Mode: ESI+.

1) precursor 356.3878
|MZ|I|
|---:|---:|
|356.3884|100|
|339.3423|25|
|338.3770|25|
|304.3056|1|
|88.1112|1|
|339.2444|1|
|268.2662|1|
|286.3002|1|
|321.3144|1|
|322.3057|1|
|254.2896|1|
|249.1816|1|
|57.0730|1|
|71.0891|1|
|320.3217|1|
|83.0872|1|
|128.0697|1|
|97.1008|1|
Tentative composition C23H50NO+. A better scan would help confirm this. Retention 4.8 min.

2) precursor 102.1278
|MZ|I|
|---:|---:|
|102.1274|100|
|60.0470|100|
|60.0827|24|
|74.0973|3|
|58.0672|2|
Tentative composition C6H16N+. Retention 4.8 min.

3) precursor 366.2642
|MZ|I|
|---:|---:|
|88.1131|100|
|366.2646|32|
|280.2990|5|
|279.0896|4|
Tentative composition C21H36NO4+. Retention 4.9 min.

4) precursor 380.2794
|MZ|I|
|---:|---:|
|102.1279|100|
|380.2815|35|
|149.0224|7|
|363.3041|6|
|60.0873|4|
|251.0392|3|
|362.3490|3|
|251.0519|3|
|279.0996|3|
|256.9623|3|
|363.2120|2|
By mass alone: 102.1279 C6H16N+. Candidate ion formulas, none certain: C22H38NO4+, score 0.17. Retention 4.9 min.

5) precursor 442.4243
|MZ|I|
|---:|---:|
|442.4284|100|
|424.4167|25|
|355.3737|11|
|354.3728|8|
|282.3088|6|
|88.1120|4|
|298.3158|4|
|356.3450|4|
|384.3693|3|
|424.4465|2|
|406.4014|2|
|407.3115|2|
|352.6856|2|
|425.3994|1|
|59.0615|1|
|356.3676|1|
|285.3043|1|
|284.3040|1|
Likely the lipid Cer 27:0;O2 (C27H55NO3, [M+H]+). A better scan would help confirm this. Estimated probability 0.74. Retention 4.9 min.
Annotated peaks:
  88.1120 C5H14N+
  354.3728 C23H48NO+ (C4H8O2 lost)
  356.3450 C26H44+•
  424.4167 C27H54NO2+ (H2O lost)
  425.3994 C27H53O3+ (NH3 lost)
  442.4284 C27H56NO3+ (precursor)

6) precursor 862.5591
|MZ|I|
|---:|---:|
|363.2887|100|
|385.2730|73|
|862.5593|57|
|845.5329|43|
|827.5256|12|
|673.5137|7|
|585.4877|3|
Tentative composition C48H81NO10P+. Retention 4.9 min.
Annotated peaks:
  363.2887 C23H39O3+
  827.5256 C48H76O9P+ (H2O + NH3 lost)
  845.5329 C48H78O10P+ (NH3 lost)
  862.5593 C48H81NO10P+ (precursor)

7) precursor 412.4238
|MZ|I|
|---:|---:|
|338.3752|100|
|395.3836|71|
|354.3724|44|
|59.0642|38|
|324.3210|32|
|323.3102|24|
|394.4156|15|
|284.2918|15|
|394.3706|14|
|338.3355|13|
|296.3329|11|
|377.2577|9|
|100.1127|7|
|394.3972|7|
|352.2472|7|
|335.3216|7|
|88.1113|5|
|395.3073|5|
By mass alone: 100.1127 C6H14N+, 88.1113 C5H14N+. Retention 4.9 min.

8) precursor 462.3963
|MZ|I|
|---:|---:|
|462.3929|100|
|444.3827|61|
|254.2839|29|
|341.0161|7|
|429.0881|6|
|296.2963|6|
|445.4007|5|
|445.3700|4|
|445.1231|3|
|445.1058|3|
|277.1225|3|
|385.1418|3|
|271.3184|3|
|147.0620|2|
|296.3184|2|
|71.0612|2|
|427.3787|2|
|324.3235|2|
Ion C29H52NO3+, likely [M+H]+ of C29H51NO3; structure open. Estimated probability 0.71. Retention 4.9 min.
Annotated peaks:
  254.2839 C17H36N+
  296.2963 C19H38NO+
  444.3827 C29H50NO2+ (H2O lost)
  445.3700 C29H49O3+ (NH3 lost)
  462.3929 C29H52NO3+ (precursor)

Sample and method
Source: Mus musculus
Treatment: high-fat diet
Material: dorsal root ganglia
Strain: C57BL/6
Time: 24 weeks of age
Data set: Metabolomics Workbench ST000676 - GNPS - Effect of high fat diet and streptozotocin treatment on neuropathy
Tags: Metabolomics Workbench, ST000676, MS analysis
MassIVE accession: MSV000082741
